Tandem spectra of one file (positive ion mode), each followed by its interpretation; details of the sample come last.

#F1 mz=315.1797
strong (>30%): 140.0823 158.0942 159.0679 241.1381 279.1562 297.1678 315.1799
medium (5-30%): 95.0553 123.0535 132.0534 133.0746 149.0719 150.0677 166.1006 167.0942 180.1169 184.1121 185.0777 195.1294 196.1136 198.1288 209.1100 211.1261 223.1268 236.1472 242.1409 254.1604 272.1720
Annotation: The ion at 158.0942 would be the monomer if this is a proton-bound dimer. Precursor loses H2O to 297.1678, HNCO to 272.1720. RT 177 s.

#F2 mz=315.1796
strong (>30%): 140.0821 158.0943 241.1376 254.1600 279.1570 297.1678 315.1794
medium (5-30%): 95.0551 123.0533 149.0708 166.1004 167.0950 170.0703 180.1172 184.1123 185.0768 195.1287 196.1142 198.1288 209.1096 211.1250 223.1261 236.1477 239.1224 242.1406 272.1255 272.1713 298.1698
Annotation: The ion at 158.0943 would be the monomer if this is a proton-bound dimer. Precursor loses H2O to 297.1678, 2 H2O to 279.1570. RT 178 s.

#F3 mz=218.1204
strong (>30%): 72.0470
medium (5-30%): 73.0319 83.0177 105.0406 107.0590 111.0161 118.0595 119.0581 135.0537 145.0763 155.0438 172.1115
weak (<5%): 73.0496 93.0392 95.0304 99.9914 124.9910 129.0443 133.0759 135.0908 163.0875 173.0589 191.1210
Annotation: Not annotated. RT 183 s.

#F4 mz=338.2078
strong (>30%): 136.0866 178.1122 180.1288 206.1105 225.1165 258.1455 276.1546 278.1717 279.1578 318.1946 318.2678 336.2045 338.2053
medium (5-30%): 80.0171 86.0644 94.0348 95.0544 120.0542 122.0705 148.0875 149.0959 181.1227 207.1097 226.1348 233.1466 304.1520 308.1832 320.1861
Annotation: Small ions: 136.0866 C7H10N3+, 122.0705 C6H8N3+. RT 189 s.

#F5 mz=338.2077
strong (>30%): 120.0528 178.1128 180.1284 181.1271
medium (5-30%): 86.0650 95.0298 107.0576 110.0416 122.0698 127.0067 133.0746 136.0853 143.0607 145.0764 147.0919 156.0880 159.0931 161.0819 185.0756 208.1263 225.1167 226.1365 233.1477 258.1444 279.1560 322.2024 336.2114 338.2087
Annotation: Small ions: 147.0919 C9H11N2+, 145.0764 C9H9N2+. RT 190 s.

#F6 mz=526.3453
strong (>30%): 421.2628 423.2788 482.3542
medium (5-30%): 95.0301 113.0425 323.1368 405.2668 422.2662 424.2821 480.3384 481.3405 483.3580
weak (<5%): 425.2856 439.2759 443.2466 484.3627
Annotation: Precursor loses CO2 to 482.3542, CH2O2 to 480.3384. RT 196 s.

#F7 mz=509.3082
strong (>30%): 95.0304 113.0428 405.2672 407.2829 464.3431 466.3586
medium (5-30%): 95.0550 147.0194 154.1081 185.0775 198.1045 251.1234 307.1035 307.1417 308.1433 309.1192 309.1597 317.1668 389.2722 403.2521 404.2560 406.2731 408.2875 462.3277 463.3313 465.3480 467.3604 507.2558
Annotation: Small ions: 154.1081 C6H12N5+. RT 197 s.

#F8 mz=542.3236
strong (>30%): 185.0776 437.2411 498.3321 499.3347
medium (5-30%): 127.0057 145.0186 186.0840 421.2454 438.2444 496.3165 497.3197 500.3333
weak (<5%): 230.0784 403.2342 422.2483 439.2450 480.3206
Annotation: Precursor loses CO2 to 498.3321, CH2O2 to 496.3165. RT 201 s.

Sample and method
Source: Stereopsis humphreyi
Instrument: impact HD
Extract: methanol
Setting: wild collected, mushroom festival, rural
Material: mushroom fruiting body tissue
Study: Mount Pisgah Mushrooms 2019 Samples
MassIVE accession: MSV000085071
